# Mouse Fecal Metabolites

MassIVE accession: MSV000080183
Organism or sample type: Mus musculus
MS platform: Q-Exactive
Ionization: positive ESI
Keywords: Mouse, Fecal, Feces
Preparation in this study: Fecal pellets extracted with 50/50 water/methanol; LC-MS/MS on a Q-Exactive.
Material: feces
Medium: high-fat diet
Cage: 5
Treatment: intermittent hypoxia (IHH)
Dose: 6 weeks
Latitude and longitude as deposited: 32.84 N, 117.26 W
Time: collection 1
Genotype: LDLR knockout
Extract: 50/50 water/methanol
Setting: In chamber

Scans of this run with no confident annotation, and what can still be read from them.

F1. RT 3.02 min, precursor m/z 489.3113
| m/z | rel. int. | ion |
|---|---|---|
| 56.0500 | 8 | C3H6N+ |
| 70.0655 | 12 | C4H8N+ |
| 72.0811 | 9 | C4H10N+ |
| 84.0809 | 4 | C5H10N+ |
| 86.0965 | 100 | C5H12N+ |
| 87.0998 | 5 |  |
| 104.0529 | 43 | C4H10NS+ |
| 116.0707 | 7 | C5H10NO2+ |
| 120.0810 | 15 | C8H10N+ |
| 199.1809 | 39 | C11H23N2O+ |
| 200.1843 | 5 |  |
| 217.1372 | 6 | C10H21N2OS+ |
| 227.1755 | 26 | C12H23N2O2+ |
| 229.1549 | 5 | C11H21N2O3+ |
| 233.1650 | 9 | C14H21N2O+ |
| 261.1595 | 9 | C15H21N2O2+ |
| 263.1420 | 29 |  |
| 264.1447 | 4 |  |
Call: Ion formula probably C23H45N4O5S+. Estimated probability 0.76.

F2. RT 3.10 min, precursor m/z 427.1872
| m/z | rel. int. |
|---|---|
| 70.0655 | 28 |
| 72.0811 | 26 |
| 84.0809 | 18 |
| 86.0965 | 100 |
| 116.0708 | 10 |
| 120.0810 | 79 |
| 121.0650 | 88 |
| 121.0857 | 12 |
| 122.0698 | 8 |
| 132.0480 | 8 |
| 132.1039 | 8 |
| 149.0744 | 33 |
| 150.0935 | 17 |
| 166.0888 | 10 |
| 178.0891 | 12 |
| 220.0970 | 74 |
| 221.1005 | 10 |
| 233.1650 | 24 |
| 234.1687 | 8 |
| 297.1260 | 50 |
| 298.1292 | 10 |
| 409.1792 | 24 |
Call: Mass differences fit H2O to 409.1792. Low-mass fragments fit 120.0810 C8H10N+, 116.0708 C5H10NO2+, 86.0965 C5H12N+, 84.0809 C5H10N+, 72.0811 C4H10N+, 70.0655 C4H8N+. Possible markers: 120.0810 (phenylalanine immonium), 86.0965 (leucine or isoleucine immonium), 84.0809 (lysine or pipecolate immonium). Tentative formulas, best first: C20H31N2O6S+ (100% of fragment height). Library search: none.

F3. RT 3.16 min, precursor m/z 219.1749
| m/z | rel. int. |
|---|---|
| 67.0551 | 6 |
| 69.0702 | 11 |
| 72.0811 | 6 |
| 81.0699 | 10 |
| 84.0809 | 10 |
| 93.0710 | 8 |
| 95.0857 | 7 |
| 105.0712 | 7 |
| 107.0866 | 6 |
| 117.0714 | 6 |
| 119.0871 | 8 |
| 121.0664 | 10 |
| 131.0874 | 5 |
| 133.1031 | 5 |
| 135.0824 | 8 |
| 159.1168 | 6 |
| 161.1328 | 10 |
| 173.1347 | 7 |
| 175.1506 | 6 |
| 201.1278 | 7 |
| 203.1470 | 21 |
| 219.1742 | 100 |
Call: Low-mass fragments fit 161.1328 C12H17+, 159.1168 C12H15+, 107.0866 C8H11+, 105.0712 C8H9+, 95.0857 C7H11+, 93.0710 C7H9+, 81.0699 C6H9+, 69.0702 C5H9+, 67.0551 C5H7+. No formula scored well. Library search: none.

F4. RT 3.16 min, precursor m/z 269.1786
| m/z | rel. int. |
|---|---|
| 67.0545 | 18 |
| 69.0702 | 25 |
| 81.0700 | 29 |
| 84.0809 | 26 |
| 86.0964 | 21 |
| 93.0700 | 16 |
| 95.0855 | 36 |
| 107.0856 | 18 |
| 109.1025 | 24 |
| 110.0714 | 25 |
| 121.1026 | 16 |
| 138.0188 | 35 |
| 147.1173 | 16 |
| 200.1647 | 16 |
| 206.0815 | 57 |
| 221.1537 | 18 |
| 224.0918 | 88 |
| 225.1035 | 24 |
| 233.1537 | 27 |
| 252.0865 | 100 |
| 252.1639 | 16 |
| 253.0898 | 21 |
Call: Low-mass fragments fit 147.1173 C11H15+, 109.1025 C8H13+, 107.0856 C8H11+, 95.0855 C7H11+, 93.0700 C7H9+, 86.0964 C5H12N+, 84.0809 C5H10N+, 81.0700 C6H9+, 69.0702 C5H9+, 67.0545 C5H7+. Possible markers: 86.0964 (leucine or isoleucine immonium), 84.0809 (lysine or pipecolate immonium). No formula scored well. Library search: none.

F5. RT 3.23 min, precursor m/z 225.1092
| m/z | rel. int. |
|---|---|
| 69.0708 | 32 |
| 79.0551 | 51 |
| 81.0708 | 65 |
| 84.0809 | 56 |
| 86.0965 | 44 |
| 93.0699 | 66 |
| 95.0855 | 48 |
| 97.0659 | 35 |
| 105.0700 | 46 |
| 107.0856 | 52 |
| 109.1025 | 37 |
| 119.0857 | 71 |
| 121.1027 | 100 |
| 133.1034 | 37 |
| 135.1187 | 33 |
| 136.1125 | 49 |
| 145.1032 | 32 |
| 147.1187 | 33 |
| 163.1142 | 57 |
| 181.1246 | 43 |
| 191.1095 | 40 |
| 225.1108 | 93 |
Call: Low-mass fragments fit 109.1025 C8H13+, 97.0659 C6H9O+, 95.0855 C7H11+, 86.0965 C5H12N+, 84.0809 C5H10N+, 81.0708 C6H9+, 69.0708 C5H9+. Possible markers: 86.0965 (leucine or isoleucine immonium), 84.0809 (lysine or pipecolate immonium). No formula scored well. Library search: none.

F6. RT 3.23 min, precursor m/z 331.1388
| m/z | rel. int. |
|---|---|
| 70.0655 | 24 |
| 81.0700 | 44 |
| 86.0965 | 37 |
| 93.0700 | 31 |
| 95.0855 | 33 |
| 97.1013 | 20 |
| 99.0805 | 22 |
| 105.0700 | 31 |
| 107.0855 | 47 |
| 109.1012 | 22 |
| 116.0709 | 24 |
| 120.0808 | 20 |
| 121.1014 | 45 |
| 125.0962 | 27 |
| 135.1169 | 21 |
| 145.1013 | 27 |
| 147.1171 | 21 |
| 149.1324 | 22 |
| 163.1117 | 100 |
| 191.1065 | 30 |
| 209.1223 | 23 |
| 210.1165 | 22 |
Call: Low-mass fragments fit 149.1324 C11H17+, 147.1171 C11H15+, 145.1013 C11H13+, 135.1169 C10H15+, 120.0808 C8H10N+, 116.0709 C5H10NO2+, 109.1012 C8H13+, 107.0855 C8H11+, 105.0700 C8H9+, 97.1013 C7H13+, 95.0855 C7H11+, 93.0700 C7H9+, 86.0965 C5H12N+, 81.0700 C6H9+, 70.0655 C4H8N+. Possible markers: 120.0808 (phenylalanine immonium), 86.0965 (leucine or isoleucine immonium), 70.0655 (proline immonium). No formula scored well. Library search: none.

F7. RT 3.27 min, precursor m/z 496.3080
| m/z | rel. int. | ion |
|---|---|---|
| 86.0965 | 18 | C5H12N+ |
| 104.1070 | 14 | C5H14NO+ |
| 120.0810 | 5 | C8H10N+ |
| 124.9999 | 4 | C2H6O4P+ |
| 126.0221 | 5 |  |
| 184.0736 | 100 | C5H15NO4P+ |
| 185.0771 | 6 |  |
Call: Ion C23H47NO8P+, likely [M+H]+ of C23H46NO8P; structure open. Class: Glycerophospholipids. Estimated probability 0.93.

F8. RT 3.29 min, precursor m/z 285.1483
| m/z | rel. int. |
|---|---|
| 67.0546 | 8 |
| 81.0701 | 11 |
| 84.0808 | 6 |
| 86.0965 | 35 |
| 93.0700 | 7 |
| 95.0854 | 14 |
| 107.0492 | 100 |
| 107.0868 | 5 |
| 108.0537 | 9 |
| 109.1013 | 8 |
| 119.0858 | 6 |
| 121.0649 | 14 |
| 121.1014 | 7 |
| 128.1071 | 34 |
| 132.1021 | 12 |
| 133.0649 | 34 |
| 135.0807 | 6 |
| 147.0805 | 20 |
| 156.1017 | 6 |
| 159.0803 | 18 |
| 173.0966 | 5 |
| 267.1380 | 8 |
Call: Tentative formulas, best first: C10H25N2O5S+ (95% of fragment height). Top candidate: [M+H]+ of C10H24N2O5S. Under C10H25N2O5S+: fragments: 267.1380 C10H23N2O4S+, 156.1017 C8H14NO2+, 147.0805 C10H11O+, 135.0807 C9H11O+, 133.0649 C9H9O+, 132.1021 C6H14NO2+, 128.1071 C7H14NO+, 121.0649 C8H9O+, 119.0858 C9H11+, 109.1013 C8H13+, 107.0868 C8H11+, 107.0492 C7H7O+, 95.0854 C7H11+, 93.0700 C7H9+, 86.0965 C5H12N+, 84.0808 C5H10N+, 81.0701 C6H9+, 67.0546 C5H7+. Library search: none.

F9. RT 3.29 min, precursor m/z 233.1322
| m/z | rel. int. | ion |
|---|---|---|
| 57.0704 | 36 | C4H9+ |
| 67.0546 | 14 | C5H7+ |
| 81.0700 | 20 | C6H9+ |
| 85.0648 | 24 | C5H9O+ |
| 86.0964 | 16 | C5H12N+ |
| 105.0701 | 11 | C8H9+ |
| 107.0492 | 21 | C7H7O+ |
| 109.1012 | 33 | C8H13+ |
| 121.0648 | 12 | C8H9O+ |
| 132.0495 | 17 |  |
| 147.1172 | 27 |  |
| 149.0744 | 46 | C5H13N2OS+ loss of C5H8O |
| 155.1068 | 16 | C9H15O2+ loss of CH6N2S |
| 156.1018 | 100 | C8H14NO2+ loss of C2H7NS |
| 157.1050 | 13 |  |
| 165.1274 | 29 |  |
| 173.1175 | 54 |  |
| 186.1315 | 43 |  |
| 187.1367 | 12 |  |
| 189.1279 | 13 |  |
| 217.1227 | 20 |  |
| 233.1321 | 12 | C10H21N2O2S+ precursor |
Call: Ion C10H21N2O2S+, likely [M+H]+ of C10H20N2O2S; structure open. Class: Carboxylic acids and derivatives. A better scan would help confirm this. Estimated probability 0.93.
Chance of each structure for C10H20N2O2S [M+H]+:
14% CCC(C)C(=O)NCCC(=O)NCCS (in silico)
86% other

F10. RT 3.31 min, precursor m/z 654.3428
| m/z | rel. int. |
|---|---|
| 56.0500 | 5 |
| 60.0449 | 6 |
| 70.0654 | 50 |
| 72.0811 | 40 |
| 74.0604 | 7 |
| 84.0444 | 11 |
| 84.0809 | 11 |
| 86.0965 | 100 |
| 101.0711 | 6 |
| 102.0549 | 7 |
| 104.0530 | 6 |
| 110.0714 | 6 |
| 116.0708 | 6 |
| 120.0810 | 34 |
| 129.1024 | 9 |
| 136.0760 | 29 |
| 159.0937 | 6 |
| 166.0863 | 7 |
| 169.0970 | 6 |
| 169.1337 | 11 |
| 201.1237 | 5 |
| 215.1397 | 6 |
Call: Low-mass fragments fit 120.0810 C8H10N+, 116.0708 C5H10NO2+, 102.0549 C4H8NO2+, 101.0711 C4H9N2O+, 86.0965 C5H12N+, 84.0809 C5H10N+, 84.0444 C4H6NO+, 74.0604 C3H8NO+, 72.0811 C4H10N+, 70.0654 C4H8N+, 60.0449 C2H6NO+, 56.0500 C3H6N+. Possible markers: 120.0810 (phenylalanine immonium), 86.0965 (leucine or isoleucine immonium), 70.0654 (proline immonium). No formula scored well. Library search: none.

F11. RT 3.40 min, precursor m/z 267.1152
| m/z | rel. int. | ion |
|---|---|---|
| 69.0702 | 9 | C5H9+ |
| 72.0447 | 22 | C3H6NO+ |
| 78.0374 | 12 | C2H8NS+ |
| 81.0701 | 19 | C6H9+ |
| 91.0542 | 57 | C7H7+ benzyl/tropylium |
| 93.0700 | 9 | C7H9+ (*Cc1ccccc1) |
| 95.0856 | 10 | C7H11+ |
| 102.0372 | 19 | C4H8NS+ |
| 107.0858 | 10 | C8H11+ |
| 114.0387 | 8 | C5H8NS+ |
| 120.0481 | 9 | C4H10NOS+ (*CC(=O)NCCS) |
| 120.0810 | 27 | C8H10N+ |
| 131.0643 | 14 | C5H11N2S+ |
| 132.0480 | 16 | C5H10NOS+ (*CCC(=O)NCCS) |
| 145.1013 | 8 | C11H13+ |
| 148.0758 | 18 | C9H10NO+ (*CNC(=O)Cc1ccccc1) |
| 149.0744 | 54 | C5H13N2OS+ (*NCCC(=O)NCCS) |
| 153.0660 | 19 | C7H9N2O2+ |
| 190.0865 | 100 | C11H12NO2+ (*C(=O)CCNC(=O)Cc1ccccc1) |
| 191.0923 | 15 |  |
| 233.1539 | 11 |  |
| 253.1460 | 10 |  |
Call: [M+H]+ of C13H18N2O2S, probably 3-[(2-phenylacetyl)amino]-N-(2-sulfanylethyl)propanamide, O=C(CCNC(=O)Cc1ccccc1)NCCS. Estimated probability 0.75.
Chance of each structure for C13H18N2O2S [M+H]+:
75% 3-[(2-phenylacetyl)amino]-N-(2-sulfanylethyl)propanamide, O=C(CCNC(=O)Cc1ccccc1)NCCS
25% other

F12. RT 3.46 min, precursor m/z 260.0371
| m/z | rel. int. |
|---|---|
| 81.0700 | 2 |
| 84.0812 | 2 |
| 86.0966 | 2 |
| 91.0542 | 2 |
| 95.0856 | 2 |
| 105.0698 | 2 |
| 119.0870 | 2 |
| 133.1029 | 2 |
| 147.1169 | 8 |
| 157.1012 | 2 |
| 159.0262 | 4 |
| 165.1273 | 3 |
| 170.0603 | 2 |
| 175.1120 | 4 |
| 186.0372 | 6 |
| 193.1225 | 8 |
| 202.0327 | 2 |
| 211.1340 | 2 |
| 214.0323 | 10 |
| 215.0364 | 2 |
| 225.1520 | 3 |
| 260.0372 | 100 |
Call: Ion formula probably C13H10NO3S+.

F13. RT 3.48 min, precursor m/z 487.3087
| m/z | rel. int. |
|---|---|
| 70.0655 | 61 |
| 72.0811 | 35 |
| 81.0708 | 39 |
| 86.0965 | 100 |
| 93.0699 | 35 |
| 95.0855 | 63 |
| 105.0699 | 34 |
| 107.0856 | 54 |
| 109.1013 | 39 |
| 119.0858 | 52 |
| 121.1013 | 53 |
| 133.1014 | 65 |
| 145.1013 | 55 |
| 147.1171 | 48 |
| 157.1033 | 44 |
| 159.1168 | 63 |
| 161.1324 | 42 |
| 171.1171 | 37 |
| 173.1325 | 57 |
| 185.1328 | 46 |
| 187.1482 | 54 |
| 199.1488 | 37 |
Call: Low-mass fragments fit 171.1171 C13H15+, 161.1324 C12H17+, 159.1168 C12H15+, 147.1171 C11H15+, 145.1013 C11H13+, 133.1014 C10H13+, 119.0858 C9H11+, 109.1013 C8H13+, 107.0856 C8H11+, 105.0699 C8H9+, 95.0855 C7H11+, 93.0699 C7H9+, 86.0965 C5H12N+, 81.0708 C6H9+, 72.0811 C4H10N+, 70.0655 C4H8N+. Possible markers: 86.0965 (leucine or isoleucine immonium), 70.0655 (proline immonium). No formula scored well. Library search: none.

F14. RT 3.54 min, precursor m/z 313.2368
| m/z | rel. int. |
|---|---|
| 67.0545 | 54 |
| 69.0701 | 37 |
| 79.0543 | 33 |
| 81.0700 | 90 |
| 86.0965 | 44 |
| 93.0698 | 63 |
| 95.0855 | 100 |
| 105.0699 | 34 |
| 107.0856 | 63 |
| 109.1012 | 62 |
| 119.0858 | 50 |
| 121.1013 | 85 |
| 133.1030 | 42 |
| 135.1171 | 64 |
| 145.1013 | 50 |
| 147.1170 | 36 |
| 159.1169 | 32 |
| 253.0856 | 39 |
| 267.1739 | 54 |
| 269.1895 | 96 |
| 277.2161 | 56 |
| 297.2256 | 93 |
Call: Mass differences fit 2 H2O to 277.2161. Low-mass fragments fit 135.1171 C10H15+, 109.1012 C8H13+, 107.0856 C8H11+, 105.0699 C8H9+, 95.0855 C7H11+, 93.0698 C7H9+, 86.0965 C5H12N+, 81.0700 C6H9+, 79.0543 C6H7+, 69.0701 C5H9+, 67.0545 C5H7+. Possible markers: 86.0965 (leucine or isoleucine immonium). No formula scored well. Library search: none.

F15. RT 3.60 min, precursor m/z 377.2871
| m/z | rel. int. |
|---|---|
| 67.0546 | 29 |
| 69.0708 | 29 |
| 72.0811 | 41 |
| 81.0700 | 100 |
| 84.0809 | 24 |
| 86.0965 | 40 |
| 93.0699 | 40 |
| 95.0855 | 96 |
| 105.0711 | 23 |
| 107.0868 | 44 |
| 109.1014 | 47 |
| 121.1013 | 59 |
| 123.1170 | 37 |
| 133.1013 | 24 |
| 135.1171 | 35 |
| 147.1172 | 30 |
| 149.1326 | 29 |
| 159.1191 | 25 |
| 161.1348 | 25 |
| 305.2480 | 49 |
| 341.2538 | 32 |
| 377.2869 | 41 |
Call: Low-mass fragments fit 149.1326 C11H17+, 147.1172 C11H15+, 135.1171 C10H15+, 133.1013 C10H13+, 123.1170 C9H15+, 109.1014 C8H13+, 107.0868 C8H11+, 105.0711 C8H9+, 95.0855 C7H11+, 93.0699 C7H9+, 86.0965 C5H12N+, 84.0809 C5H10N+, 81.0700 C6H9+, 72.0811 C4H10N+, 69.0708 C5H9+, 67.0546 C5H7+. Possible markers: 86.0965 (leucine or isoleucine immonium), 84.0809 (lysine or pipecolate immonium). No formula scored well. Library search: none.

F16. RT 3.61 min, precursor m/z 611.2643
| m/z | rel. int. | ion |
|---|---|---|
| 70.0661 | 12 | C4H8N+ |
| 72.0817 | 8 | C4H10N+ |
| 84.0818 | 5 | C5H10N+ |
| 86.0974 | 23 | C5H12N+ |
| 120.0824 | 8 |  |
| 124.0775 | 8 |  |
| 126.0238 | 16 |  |
| 180.1049 | 100 | C7H18NO2S+ |
| 181.1082 | 15 |  |
| 208.0639 | 5 | C7H14NO4S+ |
| 303.1694 | 34 | C17H23N2O3+ |
| 304.1734 | 9 |  |
| 307.2414 | 5 |  |
| 335.2368 | 14 |  |
| 353.2546 | 13 | C17H37O7+ |
| 354.2588 | 4 |  |
| 460.2522 | 5 |  |
| 478.2624 | 27 |  |
| 479.2652 | 10 |  |
| 496.2734 | 16 | C23H46NO6S2+ |
| 497.2747 | 5 |  |
| 514.2847 | 12 | C26H44NO7S+ loss of H3NO3S |
Call: Ion C26H47N2O10S2+, likely [M+NH4]+ of C26H43NO10S2; structure open. Class: Steroids and steroid derivatives. A better scan would help confirm this. Estimated probability 0.87.
Chance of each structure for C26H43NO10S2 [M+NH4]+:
8% Taurocholenate sulfate, CC(C=CC(=O)NCCS(=O)(=O)O)C1CCC2C3C(O)CC4CC(OS(=O)(=O)O)CCC4(C)C3CC(O)C12C
6% CC(CCC(=O)NCCS(=O)(=O)O)C1CCC2C3C(OS(=O)(=O)O)CC4CC(=O)CCC4(C)C3CC(O)C12C (in silico)
4% CC(CCC(=O)NCCS(=O)(=O)O)C1CCC2C3C(O)CC4CC(=O)CCC4(C)C3CC(OS(=O)(=O)O)C12C (in silico)
82% other

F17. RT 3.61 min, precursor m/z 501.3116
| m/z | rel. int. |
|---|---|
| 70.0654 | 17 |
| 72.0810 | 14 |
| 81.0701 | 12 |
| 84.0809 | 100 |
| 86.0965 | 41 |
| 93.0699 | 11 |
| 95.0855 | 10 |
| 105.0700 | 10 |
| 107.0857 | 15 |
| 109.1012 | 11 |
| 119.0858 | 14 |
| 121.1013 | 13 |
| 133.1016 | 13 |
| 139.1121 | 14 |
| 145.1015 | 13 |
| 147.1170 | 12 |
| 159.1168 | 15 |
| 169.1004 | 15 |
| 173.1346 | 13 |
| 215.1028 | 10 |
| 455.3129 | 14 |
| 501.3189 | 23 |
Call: Low-mass fragments fit 159.1168 C12H15+, 147.1170 C11H15+, 145.1015 C11H13+, 133.1016 C10H13+, 119.0858 C9H11+, 109.1012 C8H13+, 107.0857 C8H11+, 105.0700 C8H9+, 95.0855 C7H11+, 93.0699 C7H9+, 86.0965 C5H12N+, 84.0809 C5H10N+, 81.0701 C6H9+, 72.0810 C4H10N+, 70.0654 C4H8N+. Possible markers: 86.0965 (leucine or isoleucine immonium), 84.0809 (lysine or pipecolate immonium), 70.0654 (proline immonium). Tentative formulas, best first: C32H41N2O3+ (91% of fragment height). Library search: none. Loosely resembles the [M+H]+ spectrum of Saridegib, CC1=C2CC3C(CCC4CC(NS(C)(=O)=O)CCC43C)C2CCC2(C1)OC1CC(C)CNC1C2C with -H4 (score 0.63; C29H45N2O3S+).

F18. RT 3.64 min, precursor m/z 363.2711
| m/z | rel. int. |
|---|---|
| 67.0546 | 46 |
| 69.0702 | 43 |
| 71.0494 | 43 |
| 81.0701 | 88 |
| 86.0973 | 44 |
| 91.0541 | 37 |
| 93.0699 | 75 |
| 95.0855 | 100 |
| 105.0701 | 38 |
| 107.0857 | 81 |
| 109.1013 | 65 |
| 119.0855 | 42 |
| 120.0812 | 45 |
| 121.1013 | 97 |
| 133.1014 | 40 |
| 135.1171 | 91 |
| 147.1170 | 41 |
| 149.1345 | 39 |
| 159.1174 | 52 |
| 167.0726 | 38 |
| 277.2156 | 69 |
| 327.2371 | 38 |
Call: Low-mass fragments fit 159.1174 C12H15+, 147.1170 C11H15+, 135.1171 C10H15+, 133.1014 C10H13+, 120.0812 C8H10N+, 119.0855 C9H11+, 109.1013 C8H13+, 107.0857 C8H11+, 105.0701 C8H9+, 95.0855 C7H11+, 93.0699 C7H9+, 91.0541 C7H7+, 86.0973 C5H12N+, 81.0701 C6H9+, 69.0702 C5H9+, 67.0546 C5H7+. Possible markers: 120.0812 (phenylalanine immonium), 91.0541 (benzyl or tropylium), 86.0973 (leucine or isoleucine immonium). No formula scored well. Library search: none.

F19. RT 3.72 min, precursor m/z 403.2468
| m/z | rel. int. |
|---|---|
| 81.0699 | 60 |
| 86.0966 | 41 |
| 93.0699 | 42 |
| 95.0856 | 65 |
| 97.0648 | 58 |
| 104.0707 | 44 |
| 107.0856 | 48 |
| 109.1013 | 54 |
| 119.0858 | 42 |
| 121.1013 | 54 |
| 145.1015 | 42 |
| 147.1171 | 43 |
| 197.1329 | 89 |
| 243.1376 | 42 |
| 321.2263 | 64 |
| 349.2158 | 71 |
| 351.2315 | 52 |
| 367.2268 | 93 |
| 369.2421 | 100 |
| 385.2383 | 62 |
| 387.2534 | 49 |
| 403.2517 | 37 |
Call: Mass differences fit H2O to 385.2383, 2 H2O to 367.2268, 3 H2O to 349.2158. Low-mass fragments fit 147.1171 C11H15+, 145.1015 C11H13+, 119.0858 C9H11+, 109.1013 C8H13+, 107.0856 C8H11+, 104.0707 C4H10NO2+, 95.0856 C7H11+, 93.0699 C7H9+, 86.0966 C5H12N+, 81.0699 C6H9+. Possible markers: 86.0966 (leucine or isoleucine immonium). No formula scored well. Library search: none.

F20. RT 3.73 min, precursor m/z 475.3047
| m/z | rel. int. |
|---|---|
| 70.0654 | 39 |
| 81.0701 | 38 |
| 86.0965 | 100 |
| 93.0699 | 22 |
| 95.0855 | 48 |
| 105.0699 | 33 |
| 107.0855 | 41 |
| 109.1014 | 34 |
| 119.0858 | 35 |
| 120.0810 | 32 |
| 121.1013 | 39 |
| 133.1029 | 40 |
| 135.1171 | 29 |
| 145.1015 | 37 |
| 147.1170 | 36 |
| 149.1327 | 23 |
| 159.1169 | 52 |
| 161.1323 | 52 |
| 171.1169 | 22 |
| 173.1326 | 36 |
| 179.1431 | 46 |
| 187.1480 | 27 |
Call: Low-mass fragments fit 173.1326 C13H17+, 159.1169 C12H15+, 149.1327 C11H17+, 147.1170 C11H15+, 145.1015 C11H13+, 135.1171 C10H15+, 120.0810 C8H10N+, 119.0858 C9H11+, 109.1014 C8H13+, 107.0855 C8H11+, 105.0699 C8H9+, 95.0855 C7H11+, 93.0699 C7H9+, 86.0965 C5H12N+, 81.0701 C6H9+, 70.0654 C4H8N+. Possible markers: 120.0810 (phenylalanine immonium), 86.0965 (leucine or isoleucine immonium), 70.0654 (proline immonium). No formula scored well. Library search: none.

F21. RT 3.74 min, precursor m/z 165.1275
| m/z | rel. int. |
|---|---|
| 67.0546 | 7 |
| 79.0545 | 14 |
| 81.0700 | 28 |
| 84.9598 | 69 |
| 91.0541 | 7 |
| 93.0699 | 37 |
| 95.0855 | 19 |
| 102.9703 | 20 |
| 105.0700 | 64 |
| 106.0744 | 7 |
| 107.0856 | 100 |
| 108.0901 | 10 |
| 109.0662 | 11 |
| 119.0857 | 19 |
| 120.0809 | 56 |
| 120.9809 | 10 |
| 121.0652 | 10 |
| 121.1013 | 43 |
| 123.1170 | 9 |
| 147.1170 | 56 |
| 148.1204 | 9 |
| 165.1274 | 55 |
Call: Mass differences fit H2O to 147.1170, C2H6O to 119.0857, C4H8 to 109.0662. Low-mass fragments fit 147.1170 C11H15+, 123.1170 C9H15+, 120.0809 C8H10N+, 119.0857 C9H11+, 109.0662 C7H9O+, 107.0856 C8H11+, 105.0700 C8H9+, 95.0855 C7H11+, 93.0699 C7H9+, 91.0541 C7H7+, 81.0700 C6H9+, 79.0545 C6H7+, 67.0546 C5H7+. Possible markers: 120.0809 (phenylalanine immonium). No formula scored well. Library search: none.

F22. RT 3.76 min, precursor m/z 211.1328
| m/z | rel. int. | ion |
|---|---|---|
| 67.0546 | 4 | C5H7+ |
| 79.0543 | 5 | C6H7+ |
| 81.0700 | 18 | C6H9+ |
| 91.0542 | 5 | C7H7+ |
| 93.0699 | 13 | C7H9+ |
| 95.0855 | 15 | C7H11+ |
| 105.0699 | 56 | C8H9+ |
| 106.0732 | 5 |  |
| 107.0855 | 62 | C8H11+ |
| 108.0889 | 5 |  |
| 109.0648 | 4 | C7H9O+ |
| 119.0857 | 8 | C9H11+ loss of C3H8O3 |
| 121.1013 | 18 |  |
| 123.1170 | 9 | C9H15+ loss of C3H4O3 |
| 137.0965 | 6 | C9H13O+ loss of C3H6O2 |
| 137.1326 | 5 | C10H17+ loss of C2H2O3 |
| 147.1170 | 81 | C11H15+ loss of CH2O2 + H2O |
| 148.1205 | 12 |  |
| 165.1275 | 100 | C11H17O+ loss of CH2O2 |
| 166.1309 | 15 |  |
| 175.1118 | 7 | C12H15O+ loss of 2 H2O |
| 193.1226 | 9 | C12H17O2+ loss of H2O |
Call: Ion C12H19O3+, likely [M+H]+ of C12H18O3; structure open. Estimated probability 0.76.
